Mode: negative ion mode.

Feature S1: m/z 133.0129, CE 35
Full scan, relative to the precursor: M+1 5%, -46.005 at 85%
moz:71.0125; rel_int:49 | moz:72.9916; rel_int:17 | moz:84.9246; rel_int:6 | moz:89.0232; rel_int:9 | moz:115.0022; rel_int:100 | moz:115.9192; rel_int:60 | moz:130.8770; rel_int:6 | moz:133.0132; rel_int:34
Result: Losses from the precursor: H2O to 115.0022, C2H4O2 to 72.9916. Retention time: 723 s.

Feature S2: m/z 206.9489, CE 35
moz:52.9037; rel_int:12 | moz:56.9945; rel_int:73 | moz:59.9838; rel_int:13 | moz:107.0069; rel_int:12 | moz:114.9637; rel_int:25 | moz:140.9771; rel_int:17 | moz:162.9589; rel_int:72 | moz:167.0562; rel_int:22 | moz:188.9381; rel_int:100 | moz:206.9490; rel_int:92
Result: Reads as inorganic or metal-containing ion. Retention time: 875 s.

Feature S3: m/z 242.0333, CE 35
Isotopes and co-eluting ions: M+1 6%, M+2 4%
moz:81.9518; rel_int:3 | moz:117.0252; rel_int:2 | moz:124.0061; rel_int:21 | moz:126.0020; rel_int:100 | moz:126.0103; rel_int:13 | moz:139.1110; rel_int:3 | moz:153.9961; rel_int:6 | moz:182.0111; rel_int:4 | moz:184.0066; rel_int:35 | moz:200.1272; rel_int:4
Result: Likely iron adduct ion: FeC6H15N2O3Na-. Retention time: 406 s.

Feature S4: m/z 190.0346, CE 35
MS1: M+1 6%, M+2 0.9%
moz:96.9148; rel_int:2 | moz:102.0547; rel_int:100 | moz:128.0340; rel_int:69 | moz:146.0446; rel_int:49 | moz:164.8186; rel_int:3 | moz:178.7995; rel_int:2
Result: Tentative composition C6H8NO6-. This spectrum alone may not be enough to confirm it. Retention time: 613 s.

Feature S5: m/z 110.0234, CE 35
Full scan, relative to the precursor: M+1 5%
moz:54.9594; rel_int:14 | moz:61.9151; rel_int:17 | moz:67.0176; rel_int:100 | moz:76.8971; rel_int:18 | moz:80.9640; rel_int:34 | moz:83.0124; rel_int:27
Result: Losses from the precursor: HCN to 83.0124, HNCO to 67.0176. Retention time: 758 s.

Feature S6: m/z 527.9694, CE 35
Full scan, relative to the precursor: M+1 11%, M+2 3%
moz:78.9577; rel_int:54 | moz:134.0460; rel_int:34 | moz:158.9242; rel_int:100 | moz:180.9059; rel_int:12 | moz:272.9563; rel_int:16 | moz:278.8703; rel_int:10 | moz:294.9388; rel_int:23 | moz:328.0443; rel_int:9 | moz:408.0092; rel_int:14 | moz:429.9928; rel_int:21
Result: Reads as inorganic or metal-containing ion. Retention time: 586 s.

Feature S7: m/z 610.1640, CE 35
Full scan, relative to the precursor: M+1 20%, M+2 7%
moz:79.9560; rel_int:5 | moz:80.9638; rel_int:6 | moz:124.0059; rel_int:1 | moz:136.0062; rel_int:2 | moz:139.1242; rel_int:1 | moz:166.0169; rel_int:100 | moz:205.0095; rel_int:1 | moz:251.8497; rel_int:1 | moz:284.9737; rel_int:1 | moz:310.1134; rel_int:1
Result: Ranked ion formulas (unconfirmed): C22H33N3O15P-, score 0.12. Retention time: 560 s.

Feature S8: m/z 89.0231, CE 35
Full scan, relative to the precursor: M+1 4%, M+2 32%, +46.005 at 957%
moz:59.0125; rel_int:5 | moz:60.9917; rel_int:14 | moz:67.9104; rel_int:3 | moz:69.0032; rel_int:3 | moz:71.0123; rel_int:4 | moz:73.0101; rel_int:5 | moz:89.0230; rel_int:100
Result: Losses from the precursor: H2O to 71.0123, C2H4 to 60.9917, CH2O to 59.0125. Retention time: 602 s.

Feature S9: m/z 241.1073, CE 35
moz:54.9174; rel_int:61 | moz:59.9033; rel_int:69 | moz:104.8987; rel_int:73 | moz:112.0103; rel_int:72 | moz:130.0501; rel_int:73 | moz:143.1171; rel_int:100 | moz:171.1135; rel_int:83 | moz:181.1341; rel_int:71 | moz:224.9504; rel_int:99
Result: Tentative composition C12H17O5-. Some main peaks are unassigned, so the spectrum may be mixed. The spectrum may be mixed. Retention time: 229 s.

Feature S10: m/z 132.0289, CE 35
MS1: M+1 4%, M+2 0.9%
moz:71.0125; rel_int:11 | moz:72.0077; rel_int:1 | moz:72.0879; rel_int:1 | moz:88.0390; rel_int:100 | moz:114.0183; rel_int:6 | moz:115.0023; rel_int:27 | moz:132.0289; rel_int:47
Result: Losses from the precursor: NH3 to 115.0023, CO2 to 88.0390. Retention time: 589 s.

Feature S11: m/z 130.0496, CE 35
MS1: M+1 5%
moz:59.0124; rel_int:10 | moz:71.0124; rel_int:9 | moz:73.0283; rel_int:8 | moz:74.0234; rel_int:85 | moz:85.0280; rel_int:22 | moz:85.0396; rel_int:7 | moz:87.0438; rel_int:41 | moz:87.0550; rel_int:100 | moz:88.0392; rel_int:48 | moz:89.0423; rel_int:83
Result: Losses from the precursor: C2H2O to 88.0392, HNCO to 87.0438, CH3NO to 85.0280. Retention time: 428 s.

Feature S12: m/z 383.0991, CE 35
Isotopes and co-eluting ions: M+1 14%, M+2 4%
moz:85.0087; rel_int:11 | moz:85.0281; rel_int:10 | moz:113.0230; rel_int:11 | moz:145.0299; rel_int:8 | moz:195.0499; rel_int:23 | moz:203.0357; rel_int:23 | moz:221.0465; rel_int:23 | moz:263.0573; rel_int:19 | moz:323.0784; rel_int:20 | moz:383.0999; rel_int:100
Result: Losses from the precursor: C2H4O2 to 323.0784, C6H10O5 to 221.0465, C6H12O6 to 203.0357. Ranked ion formulas (unconfirmed): C18H15N4O6-, score 0.46. Retention time: 422 s.

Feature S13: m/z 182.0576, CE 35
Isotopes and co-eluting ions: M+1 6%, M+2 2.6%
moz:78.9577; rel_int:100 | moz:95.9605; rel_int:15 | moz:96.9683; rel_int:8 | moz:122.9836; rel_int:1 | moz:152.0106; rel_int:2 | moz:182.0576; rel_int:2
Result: Reads as inorganic or metal-containing ion. Retention time: 501 s.

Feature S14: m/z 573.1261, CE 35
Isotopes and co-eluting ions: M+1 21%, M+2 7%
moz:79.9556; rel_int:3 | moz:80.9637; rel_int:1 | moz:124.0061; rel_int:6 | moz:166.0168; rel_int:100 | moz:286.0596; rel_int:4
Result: Tentative composition C16H33N2O16S2-. Another ion of the same compound would help confirm this. Retention time: 469 s.
Assigned peaks: 286.0596 C8H16NO8S-

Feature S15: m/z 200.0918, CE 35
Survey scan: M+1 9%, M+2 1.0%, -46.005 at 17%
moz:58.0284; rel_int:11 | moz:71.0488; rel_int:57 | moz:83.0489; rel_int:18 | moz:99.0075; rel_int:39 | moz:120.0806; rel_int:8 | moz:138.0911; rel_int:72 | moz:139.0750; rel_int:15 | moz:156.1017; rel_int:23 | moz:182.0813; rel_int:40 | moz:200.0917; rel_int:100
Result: Tentative composition C9H14NO4-. Another ion of the same compound would help confirm this. Retention time: 223 s.

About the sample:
Organism: Mus musculus
Acquired on: Thermo Q Exactive Orbitrap
Preparation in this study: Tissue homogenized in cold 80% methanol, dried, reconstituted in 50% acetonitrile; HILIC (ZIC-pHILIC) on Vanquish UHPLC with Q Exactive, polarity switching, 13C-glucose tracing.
Genotype: wild type
Method: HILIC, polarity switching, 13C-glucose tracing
Material: placenta
Sample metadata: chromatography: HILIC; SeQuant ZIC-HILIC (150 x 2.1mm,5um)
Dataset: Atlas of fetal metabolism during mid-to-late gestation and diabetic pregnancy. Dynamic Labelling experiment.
